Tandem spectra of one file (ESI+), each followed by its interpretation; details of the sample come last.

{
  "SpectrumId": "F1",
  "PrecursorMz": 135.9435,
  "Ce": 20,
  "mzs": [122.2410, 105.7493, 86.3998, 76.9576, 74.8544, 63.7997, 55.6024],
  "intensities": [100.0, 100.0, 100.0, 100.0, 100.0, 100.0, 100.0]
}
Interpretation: Reads as inorganic or metal-containing ion. A better scan would help confirm this. RT 21.6 min.

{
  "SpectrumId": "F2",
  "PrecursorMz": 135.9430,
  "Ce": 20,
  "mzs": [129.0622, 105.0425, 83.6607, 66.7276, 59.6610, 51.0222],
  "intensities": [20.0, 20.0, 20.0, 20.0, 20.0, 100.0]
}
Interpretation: Reads as inorganic or metal-containing ion. A better scan would help confirm this. RT 21.6 min.

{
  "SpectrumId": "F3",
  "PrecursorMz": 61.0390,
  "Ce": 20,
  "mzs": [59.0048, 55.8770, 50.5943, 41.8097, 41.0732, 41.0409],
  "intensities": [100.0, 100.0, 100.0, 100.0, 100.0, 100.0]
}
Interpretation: Best ion formula, uncertain: CH5N2O+. A better scan would help confirm this. Much of the strong signal is not assigned to this ion. RT 21.6 min.

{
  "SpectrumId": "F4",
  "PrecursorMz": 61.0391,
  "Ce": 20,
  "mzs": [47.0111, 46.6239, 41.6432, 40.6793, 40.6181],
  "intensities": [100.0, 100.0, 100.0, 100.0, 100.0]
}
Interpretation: Best ion formula, uncertain: CH5N2O+. A better scan would help confirm this. Much of the strong signal is not assigned to this ion. RT 21.5 min.

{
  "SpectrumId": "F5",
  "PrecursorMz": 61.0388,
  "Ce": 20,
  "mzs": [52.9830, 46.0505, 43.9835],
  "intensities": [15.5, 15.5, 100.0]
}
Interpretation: Best ion formula, uncertain: CH5N2O+. A better scan would help confirm this. Much of the strong signal is not assigned to this ion. RT 21.5 min.

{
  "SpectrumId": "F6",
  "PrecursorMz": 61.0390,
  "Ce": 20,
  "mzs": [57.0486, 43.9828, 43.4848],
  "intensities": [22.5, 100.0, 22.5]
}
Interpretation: Best ion formula, uncertain: CH5N2O+. A better scan would help confirm this. Much of the strong signal is not assigned to this ion. RT 21.4 min.

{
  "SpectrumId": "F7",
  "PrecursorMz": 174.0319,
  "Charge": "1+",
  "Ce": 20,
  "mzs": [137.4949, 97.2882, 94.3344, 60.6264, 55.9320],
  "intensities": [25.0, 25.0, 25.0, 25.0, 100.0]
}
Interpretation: Reads as inorganic or metal-containing ion. A better scan would help confirm this. RT 21.6 min.

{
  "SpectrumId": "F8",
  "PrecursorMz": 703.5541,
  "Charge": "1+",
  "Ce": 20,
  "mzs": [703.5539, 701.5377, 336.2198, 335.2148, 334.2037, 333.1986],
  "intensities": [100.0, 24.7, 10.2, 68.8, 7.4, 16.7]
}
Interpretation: A weak lead: CE 18:2;O2, C45H76O4, [M+Na]+. RT 20.9 min.
Peak assignments: 703.5539: C45H76NaO4+ (precursor); 335.2148: C18H32NaO4+; 333.1986: C18H30NaO4+

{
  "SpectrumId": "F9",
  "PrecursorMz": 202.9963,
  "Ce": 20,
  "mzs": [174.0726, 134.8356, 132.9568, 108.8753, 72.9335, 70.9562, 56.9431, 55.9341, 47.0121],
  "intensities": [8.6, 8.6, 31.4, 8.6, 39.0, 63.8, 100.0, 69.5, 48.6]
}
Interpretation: Reads as inorganic or metal-containing ion. RT 21.6 min.

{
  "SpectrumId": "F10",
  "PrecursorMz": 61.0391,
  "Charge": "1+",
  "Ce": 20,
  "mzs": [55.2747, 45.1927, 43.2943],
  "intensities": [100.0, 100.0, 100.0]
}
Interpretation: Best ion formula, uncertain: CH5N2O+. A better scan would help confirm this. Much of the strong signal is not assigned to this ion. RT 21.4 min.

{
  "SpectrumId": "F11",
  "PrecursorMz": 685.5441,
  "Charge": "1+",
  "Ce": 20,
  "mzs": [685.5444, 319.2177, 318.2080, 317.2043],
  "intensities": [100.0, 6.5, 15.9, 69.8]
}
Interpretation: C45H74NaO3+; most likely C45H74O3 as [M+Na]+. No structure assigned. Class: Steroids and steroid derivatives. RT 20.9 min.
Peak assignments: 685.5444: C45H74NaO3+ (precursor); 317.2043: C18H30NaO3+

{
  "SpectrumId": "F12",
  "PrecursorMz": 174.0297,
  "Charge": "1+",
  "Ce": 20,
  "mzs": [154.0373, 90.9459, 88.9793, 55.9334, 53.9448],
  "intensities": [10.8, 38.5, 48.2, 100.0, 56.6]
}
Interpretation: Reads as inorganic or metal-containing ion. RT 21.5 min.

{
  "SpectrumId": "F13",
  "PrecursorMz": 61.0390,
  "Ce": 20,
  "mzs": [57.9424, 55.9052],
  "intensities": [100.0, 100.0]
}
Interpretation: Best ion formula, uncertain: CH5N2O+. A better scan would help confirm this. RT 21.6 min.

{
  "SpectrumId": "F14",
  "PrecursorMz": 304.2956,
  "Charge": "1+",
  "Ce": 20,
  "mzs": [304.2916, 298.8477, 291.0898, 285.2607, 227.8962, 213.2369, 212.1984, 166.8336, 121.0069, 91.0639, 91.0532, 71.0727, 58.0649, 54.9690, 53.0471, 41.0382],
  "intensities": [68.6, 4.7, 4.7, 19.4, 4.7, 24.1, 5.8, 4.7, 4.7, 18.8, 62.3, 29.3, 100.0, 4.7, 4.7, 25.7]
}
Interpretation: By mass alone: 58.0649 C3H8N+, 41.0382 C3H5+. Ranked ion formulas (unconfirmed): C21H38N+ 0.13. RT 21.0 min.

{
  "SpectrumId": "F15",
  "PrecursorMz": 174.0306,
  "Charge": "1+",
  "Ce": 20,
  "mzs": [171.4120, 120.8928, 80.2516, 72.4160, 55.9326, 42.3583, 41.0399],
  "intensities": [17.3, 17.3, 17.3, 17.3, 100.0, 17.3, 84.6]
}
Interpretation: Reads as inorganic or metal-containing ion. A better scan would help confirm this. RT 21.6 min.

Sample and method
Source: Homo sapiens
Mass spectrometer: Bruker TIMS tof MS
Preparation in this study: Urine centrifuged, passed through 10 kDa FASP membrane (filtrate and residue collected) or left untreated, water-diluted; reversed-phase C18 LC, Bruker timsTOF/QTOF, positive mode, auto-MS/MS.
This injection: material: urine; extract: FASP filtrate; chromatography: Reversed phase; Bruker Intensity Solo 1.8 C18-2 (2.1 × 100 mm 1.8 μm 90 Å); sample source: Urine; factor: Metabolite peak Area
Study: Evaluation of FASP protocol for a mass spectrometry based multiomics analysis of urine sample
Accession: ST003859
